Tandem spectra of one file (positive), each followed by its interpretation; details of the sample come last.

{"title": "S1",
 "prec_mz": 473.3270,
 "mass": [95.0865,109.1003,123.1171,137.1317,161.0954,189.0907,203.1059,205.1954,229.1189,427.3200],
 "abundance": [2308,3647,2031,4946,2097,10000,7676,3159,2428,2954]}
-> Composition C29H45O5+; not identified further. A better scan would help confirm this. Observed at 402 s.
Annotated peaks: 109.1003 C8H13+; 123.1171 C9H15+; 137.1317 C10H17+; 161.0954 C11H13O+; 189.0907 C12H13O2+; 203.1059 C13H15O2+; 205.1954 C15H25+; 427.3200 C28H43O3+ (loss of CH2O2)

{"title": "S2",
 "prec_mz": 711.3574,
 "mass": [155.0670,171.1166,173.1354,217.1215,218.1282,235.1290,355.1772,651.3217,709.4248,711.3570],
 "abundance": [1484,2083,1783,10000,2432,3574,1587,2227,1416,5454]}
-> Small ions: 171.1166 C13H15+. Observed at 402 s.

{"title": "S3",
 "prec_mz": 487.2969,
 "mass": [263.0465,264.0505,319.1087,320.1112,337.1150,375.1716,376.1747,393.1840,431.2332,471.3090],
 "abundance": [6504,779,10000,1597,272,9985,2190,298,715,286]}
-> [M+H]+ of C29H43O4P; best candidate, uncertain: CC(C)(C)c1cc2c(c(C(C)(C)C)c1)OP(=O)(O)Oc1c(cc(C(C)(C)C)cc1C(C)(C)C)C2. Class: Organic phosphoric acids and derivatives. Observed at 406 s.
Structure candidates for C29H43O4P [M+H]+, most likely first: CC(C)(C)c1cc2c(c(C(C)(C)C)c1)OP(=O)(O)Oc1c(cc(C(C)(C)C)cc1C(C)(C)C)C2: 0.52; CC(C)(C)c1ccc2c(C(C)(C)C)c1Cc1c(C(C)(C)C)ccc(c1C(C)(C)C)OP(=O)(O)O2: 0.04; COP1(=O)Oc2c(cc(C(C)(C)C)cc2C(C)(C)C)-c2cc(C(C)(C)C)cc(C(C)(C)C)c2O1: 0.04; CC(C)(C)c1cc2c(c(C(C)(C)C)c1)Cc1c(cc(C(C)(C)C)cc1C(C)(C)C)OP(=O)(O)O2: 0.04; something else: 0.36
Annotated peaks: 263.0465 C13H12O4P+; 319.1087 C17H20O4P+ (loss of C12H24); 375.1716 C21H28O4P+ (loss of C8H16); 431.2332 C25H36O4P+ (loss of C4H8)

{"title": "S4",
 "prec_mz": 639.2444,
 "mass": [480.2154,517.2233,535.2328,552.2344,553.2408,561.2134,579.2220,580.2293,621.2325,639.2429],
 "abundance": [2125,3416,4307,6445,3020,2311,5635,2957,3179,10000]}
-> Ion C35H35N4O8+, likely [M+H]+ of C35H34N4O8; structure open. Observed at 406 s.
Annotated peaks: 480.2154 C31H30NO4+ (loss of C4H5N3O4); 561.2134 C33H29N4O5+ (loss of C2H6O3); 579.2220 C33H31N4O6+ (loss of C2H4O2); 580.2293 C33H32N4O6+•; 621.2325 C35H33N4O7+ (loss of H2O); 639.2429 C35H35N4O8+ precursor

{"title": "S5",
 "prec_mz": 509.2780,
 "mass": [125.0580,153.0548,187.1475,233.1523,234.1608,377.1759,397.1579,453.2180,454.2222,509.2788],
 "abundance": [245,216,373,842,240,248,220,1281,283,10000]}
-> Ion formula probably C29H43NaO4P+. Another ion of the same compound would help confirm this. Observed at 406 s.

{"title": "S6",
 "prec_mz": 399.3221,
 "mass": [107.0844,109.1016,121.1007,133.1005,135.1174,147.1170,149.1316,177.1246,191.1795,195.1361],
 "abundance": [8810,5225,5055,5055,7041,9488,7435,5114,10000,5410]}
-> Small ions: 149.1316 C11H17+, 147.1170 C11H15+, 135.1174 C10H15+, 133.1005 C10H13+, 121.1007 C9H13+, 109.1016 C8H13+. Observed at 409 s.

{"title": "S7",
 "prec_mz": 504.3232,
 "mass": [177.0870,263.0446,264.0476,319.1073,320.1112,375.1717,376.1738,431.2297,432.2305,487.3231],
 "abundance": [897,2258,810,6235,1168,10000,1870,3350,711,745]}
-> Ion formula probably C29H47NO4P+. Another ion of the same compound would help confirm this. Observed at 409 s.

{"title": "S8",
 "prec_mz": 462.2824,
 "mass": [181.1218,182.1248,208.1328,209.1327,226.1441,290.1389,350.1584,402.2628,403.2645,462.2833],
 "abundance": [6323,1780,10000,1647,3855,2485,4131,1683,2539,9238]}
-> Ion formula probably C24H41NNaO6+. Observed at 410 s.
Annotated peaks: 181.1218 C11H17O2+; 208.1328 C12H18NO2+; 209.1327 C16H17+; 226.1441 C12H20NO3+; 350.1584 C16H25NNaO6+ (loss of C8H16); 462.2833 C24H41NNaO6+ precursor

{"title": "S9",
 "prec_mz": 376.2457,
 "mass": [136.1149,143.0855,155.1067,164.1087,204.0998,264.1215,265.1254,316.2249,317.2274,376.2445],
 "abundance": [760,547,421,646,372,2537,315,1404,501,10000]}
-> Ion formula probably C20H35NNaO4+. Observed at 411 s.
Annotated peaks: 143.0855 C11H11+; 155.1067 C9H15O2+; 204.0998 C10H15NNaO2+ (loss of C10H20O2); 264.1215 C12H19NNaO4+ (loss of C8H16); 316.2249 C18H31NNaO2+ (loss of C2H4O2); 376.2445 C20H35NNaO4+ precursor

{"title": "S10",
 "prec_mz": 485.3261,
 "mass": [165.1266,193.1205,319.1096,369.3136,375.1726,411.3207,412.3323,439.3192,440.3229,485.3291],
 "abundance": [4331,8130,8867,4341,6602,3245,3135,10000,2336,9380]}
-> Mass differences fit CH2O2 to 439.3192. Observed at 414 s.

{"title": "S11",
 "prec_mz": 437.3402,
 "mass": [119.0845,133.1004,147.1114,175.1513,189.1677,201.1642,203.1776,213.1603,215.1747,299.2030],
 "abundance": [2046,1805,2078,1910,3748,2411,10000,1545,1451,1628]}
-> Composition C30H45O2+; not identified further. Observed at 416 s.

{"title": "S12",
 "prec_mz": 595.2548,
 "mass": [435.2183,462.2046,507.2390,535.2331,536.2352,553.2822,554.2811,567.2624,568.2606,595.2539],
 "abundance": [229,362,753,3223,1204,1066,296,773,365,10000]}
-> Ion C34H35N4O6+, likely [M+H]+ of C34H34N4O6; structure open. Observed at 418 s.
Annotated peaks: 507.2390 C31H31N4O3+ (loss of C3H4O3); 535.2331 C32H31N4O4+ (loss of C2H4O2); 567.2624 C33H35N4O5+ (loss of CO); 595.2539 C34H35N4O6+ precursor

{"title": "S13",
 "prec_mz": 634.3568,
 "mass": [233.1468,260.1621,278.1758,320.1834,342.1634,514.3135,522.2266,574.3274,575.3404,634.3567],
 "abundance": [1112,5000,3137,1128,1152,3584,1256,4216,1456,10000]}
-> Ion formula probably C34H52NO10+. A better scan would help confirm this. Observed at 420 s.

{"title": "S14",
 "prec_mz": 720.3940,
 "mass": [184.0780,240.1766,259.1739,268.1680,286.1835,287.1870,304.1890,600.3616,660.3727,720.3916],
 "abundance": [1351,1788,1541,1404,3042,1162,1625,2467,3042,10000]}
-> Mass differences fit C2H4O2 to 660.3727. Observed at 423 s.

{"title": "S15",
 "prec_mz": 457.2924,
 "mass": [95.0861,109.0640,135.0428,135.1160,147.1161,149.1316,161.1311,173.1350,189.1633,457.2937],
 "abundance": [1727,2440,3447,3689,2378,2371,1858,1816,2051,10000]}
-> Ion formula probably C28H41O5+. A better scan would help confirm this. Observed at 425 s.
Annotated peaks: 95.0861 C7H11+; 109.0640 C7H9O+; 135.1160 C10H15+; 147.1161 C11H15+; 149.1316 C11H17+; 189.1633 C14H21+; 457.2937 C28H41O5+ precursor

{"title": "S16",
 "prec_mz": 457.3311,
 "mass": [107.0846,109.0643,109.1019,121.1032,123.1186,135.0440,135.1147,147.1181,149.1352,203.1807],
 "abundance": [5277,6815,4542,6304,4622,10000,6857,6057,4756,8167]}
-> Ion formula probably C29H45O4+. Observed at 426 s.

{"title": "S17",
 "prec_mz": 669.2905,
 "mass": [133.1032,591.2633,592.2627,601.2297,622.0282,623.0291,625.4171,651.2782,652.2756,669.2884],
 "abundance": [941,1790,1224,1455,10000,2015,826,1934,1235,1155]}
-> Ion formula probably C37H41N4O8+. Much of the strong signal is not assigned to this ion. Observed at 430 s.

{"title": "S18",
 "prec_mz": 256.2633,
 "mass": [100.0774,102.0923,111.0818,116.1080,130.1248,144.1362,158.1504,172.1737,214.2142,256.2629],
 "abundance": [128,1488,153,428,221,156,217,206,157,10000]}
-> Composition C16H34NO+; not identified further. A better scan would help confirm this. Observed at 430 s.

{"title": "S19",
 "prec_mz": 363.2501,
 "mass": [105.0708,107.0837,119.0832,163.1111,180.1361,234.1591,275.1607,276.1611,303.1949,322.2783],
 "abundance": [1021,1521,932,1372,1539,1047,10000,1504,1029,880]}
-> Ion formula probably C20H36NaO4+. Observed at 432 s.
Annotated peaks: 163.1111 C11H15O+; 275.1607 C15H24NaO3+ (loss of C5H12O)

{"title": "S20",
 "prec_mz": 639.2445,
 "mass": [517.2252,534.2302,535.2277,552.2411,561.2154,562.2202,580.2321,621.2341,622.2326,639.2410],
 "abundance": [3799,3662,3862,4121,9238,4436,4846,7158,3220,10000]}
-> Composition C35H35N4O8+; not identified further. A better scan would help confirm this. Observed at 433 s.

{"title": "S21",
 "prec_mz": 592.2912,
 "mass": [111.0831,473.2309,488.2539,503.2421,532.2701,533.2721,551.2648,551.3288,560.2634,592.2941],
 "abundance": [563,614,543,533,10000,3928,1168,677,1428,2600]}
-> Ion formula probably C35H38N5O4+. A better scan would help confirm this. Observed at 434 s.
Annotated peaks: 488.2539 C29H34N3O4+ (loss of C6H4N2); 503.2421 C32H31N4O2+ (loss of C3H7NO2); 532.2701 C33H34N5O2+ (loss of C2H4O2); 551.2648 C33H35N4O4+ (loss of C2H3N); 560.2634 C34H34N5O3+ (loss of CH4O); 592.2941 C35H38N5O4+ precursor

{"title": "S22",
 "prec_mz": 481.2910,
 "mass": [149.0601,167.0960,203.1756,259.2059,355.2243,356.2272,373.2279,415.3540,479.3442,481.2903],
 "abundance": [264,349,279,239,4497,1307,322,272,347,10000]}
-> Ion C28H42NaO5+, likely [M+Na]+ of C28H42O5; structure open. A better scan would help confirm this. Observed at 439 s.
Structure candidates for C28H42O5 [M+Na]+, most likely first: Chaxine B, CC(C)C(C)C=CC(C)C1CCC2C(=CC(=O)OC3(C)CCC(O)CC3=O)C(=O)CCC21C: 0.29; CC(C)C(C)C=CC(C)C1CCC2C(=CC(=O)OC3CCC(C)(O)C(=O)C3)C(=O)CCC21C: 0.04; something else: 0.67
Annotated peaks: 149.0601 C9H9O2+; 259.2059 C18H27O+; 355.2243 C21H32NaO3+ (loss of C7H10O2); 481.2903 C28H42NaO5+ precursor

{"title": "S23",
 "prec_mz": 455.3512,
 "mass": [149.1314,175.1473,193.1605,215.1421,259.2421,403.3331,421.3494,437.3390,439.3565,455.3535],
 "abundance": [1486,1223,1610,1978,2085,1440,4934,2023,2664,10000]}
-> Composition C30H47O3+; not identified further. A better scan would help confirm this. Observed at 444 s.

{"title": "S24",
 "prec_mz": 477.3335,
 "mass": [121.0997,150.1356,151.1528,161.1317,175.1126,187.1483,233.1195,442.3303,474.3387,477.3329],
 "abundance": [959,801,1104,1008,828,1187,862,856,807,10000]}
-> Ion formula probably C30H46NaO3+. A better scan would help confirm this. Observed at 445 s.

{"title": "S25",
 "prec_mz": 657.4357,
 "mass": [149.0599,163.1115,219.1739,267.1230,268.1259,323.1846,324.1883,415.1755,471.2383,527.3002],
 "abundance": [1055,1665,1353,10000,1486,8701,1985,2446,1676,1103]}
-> [M+H]+ of C39H60O8; best candidate, uncertain: CC(C)(C)c1cc(CCC(=O)OCC(CO)(CO)COC(=O)CCc2cc(C(C)(C)C)c(O)c(C(C)(C)C)c2)cc(C(C)(C)C)c1O. Class: Benzene and substituted derivatives. Observed at 448 s.
Structure candidates for C39H60O8 [M+H]+, most likely first: CC(C)(C)c1cc(CCC(=O)OCC(CO)(CO)COC(=O)CCc2cc(C(C)(C)C)c(O)c(C(C)(C)C)c2)cc(C(C)(C)C)c1O: 0.65; CC(C)(C)c1cc(CCC(=O)OCC(C)(COC(=O)CCc2cc(C(C)(C)C)c(O)c(C(C)(C)C)c2)C(O)O)cc(C(C)(C)C)c1O: 0.07; something else: 0.28
Annotated peaks: 149.0599 C9H9O2+; 163.1115 C11H15O+; 219.1739 C15H23O+; 267.1230 C14H19O5+; 323.1846 C18H27O5+; 415.1755 C23H27O7+; 471.2383 C27H35O7+ (loss of C12H26O); 527.3002 C31H43O7+ (loss of C8H18O)

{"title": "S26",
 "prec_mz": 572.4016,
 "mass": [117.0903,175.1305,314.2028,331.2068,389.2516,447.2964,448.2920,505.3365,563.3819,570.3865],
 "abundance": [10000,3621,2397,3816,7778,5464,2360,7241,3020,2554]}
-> No annotation. Observed at 448 s.

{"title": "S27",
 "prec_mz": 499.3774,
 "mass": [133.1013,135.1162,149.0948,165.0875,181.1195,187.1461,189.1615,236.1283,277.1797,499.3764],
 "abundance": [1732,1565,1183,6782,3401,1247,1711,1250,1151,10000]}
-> Ion formula probably C32H51O4+. Observed at 449 s.

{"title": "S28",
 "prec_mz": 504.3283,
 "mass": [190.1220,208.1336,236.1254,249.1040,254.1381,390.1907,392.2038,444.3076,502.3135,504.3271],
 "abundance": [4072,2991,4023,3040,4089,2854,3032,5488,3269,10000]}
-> Ion formula probably C27H47NNaO6+. A better scan would help confirm this. Observed at 453 s.

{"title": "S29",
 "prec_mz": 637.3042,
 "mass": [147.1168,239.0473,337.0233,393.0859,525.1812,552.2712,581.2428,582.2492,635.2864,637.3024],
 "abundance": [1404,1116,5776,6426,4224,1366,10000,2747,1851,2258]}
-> Ion formula probably C33H51O8P2+. Observed at 454 s.
Structure candidates for C33H50O8P2 [M+H]+, most likely first: CC(C)(C)c1ccc(OP2(=O)OCC3(CO2)COP(=O)(Oc2ccc(C(C)(C)C)cc2C(C)(C)C)OC3)c(C(C)(C)C)c1: 0.47; something else: 0.53
Annotated peaks: 147.1168 C11H15+; 239.0473 C11H12O4P+; 337.0233 C11H15O8P2+; 393.0859 C15H23O8P2+; 525.1812 C25H35O8P2+ (loss of C8H16); 581.2428 C29H43O8P2+ (loss of C4H8); 582.2492 C29H44O8P2+•; 637.3024 C33H51O8P2+ precursor

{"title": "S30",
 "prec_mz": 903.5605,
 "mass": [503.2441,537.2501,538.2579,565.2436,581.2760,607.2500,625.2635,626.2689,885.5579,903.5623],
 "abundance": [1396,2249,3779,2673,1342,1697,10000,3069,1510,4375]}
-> Ion C55H75N4O7+, likely [M+H]+ of C55H74N4O7; structure open. A better scan would help confirm this. Observed at 454 s.
Structure candidates for C55H74N4O7 [M+H]+, most likely first: C=Cc1c(C)c2cc3nc(c4c5nc(cc6[nH]c(cc1[nH]2)c(C)c6CC)C(C)=C5C(=O)OC4(O)C(=O)OC)C(CCC(=O)OCC=C(C)CCCC(C)CCCC(C)CCCC(C)C)C3C: 0.38; something else: 0.62
Annotated peaks: 537.2501 C32H33N4O4+; 538.2579 C34H36NO5+; 565.2436 C33H33N4O5+; 581.2760 C34H37N4O5+; 625.2635 C35H37N4O7+; 903.5623 C55H75N4O7+ precursor

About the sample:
Species: Atta texana
Mass spectrometer: maXis
Setting: fungus garden layer C
Material: fungus garden
Method: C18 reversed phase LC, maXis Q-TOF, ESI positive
Extract: dichloromethane-methanol (2:1)
Dataset: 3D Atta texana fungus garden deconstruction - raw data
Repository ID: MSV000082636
